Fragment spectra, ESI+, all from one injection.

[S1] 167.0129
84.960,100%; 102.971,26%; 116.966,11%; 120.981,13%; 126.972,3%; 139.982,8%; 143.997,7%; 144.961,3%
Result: Reads as inorganic or metal-containing ion. Confidence 0.80. Eluted at 142 s.

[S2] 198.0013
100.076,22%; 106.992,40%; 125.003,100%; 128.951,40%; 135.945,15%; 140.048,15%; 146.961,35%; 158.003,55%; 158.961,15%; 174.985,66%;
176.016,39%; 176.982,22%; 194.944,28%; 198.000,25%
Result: Probably not a sample metabolite as such: calcium adduct ion, CaC7H10O2S+. This scan alone may not settle the call. Confidence 0.68. Eluted at 139 s.

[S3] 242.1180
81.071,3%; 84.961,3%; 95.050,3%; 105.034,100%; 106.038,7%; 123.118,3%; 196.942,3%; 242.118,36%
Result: Formula candidates: C15H16NO2+, score 0.82. If right, neutral C15H15NO2, [M+H]+. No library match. Eluted at 138 s.

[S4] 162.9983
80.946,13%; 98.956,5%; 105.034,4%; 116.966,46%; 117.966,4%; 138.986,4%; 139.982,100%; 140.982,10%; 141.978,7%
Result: Reads as inorganic or metal-containing ion. Confidence 0.80. Eluted at 141 s.

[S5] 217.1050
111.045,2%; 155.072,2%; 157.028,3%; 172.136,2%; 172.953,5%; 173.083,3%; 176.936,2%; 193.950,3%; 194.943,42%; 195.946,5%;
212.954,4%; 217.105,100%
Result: Reads as inorganic or metal-containing ion. Confidence 0.80. Eluted at 141 s.

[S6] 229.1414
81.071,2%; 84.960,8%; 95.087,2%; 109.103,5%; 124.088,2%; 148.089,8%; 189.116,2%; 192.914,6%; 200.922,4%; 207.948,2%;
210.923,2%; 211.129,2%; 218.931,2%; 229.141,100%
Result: Formula: undetermined. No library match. Eluted at 142 s.

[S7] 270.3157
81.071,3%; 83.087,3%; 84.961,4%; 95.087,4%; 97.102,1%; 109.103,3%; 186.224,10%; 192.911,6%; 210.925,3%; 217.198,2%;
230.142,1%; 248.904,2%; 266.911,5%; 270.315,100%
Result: Tentative composition C18H40N+. Eluted at 141 s.

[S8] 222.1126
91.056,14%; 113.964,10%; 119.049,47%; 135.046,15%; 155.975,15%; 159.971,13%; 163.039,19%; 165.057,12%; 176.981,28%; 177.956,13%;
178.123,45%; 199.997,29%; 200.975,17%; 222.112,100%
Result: Tentative composition C12H16NO3+. Eluted at 138 s.

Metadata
Acquired on: Q Exactive
Run type: blank
Data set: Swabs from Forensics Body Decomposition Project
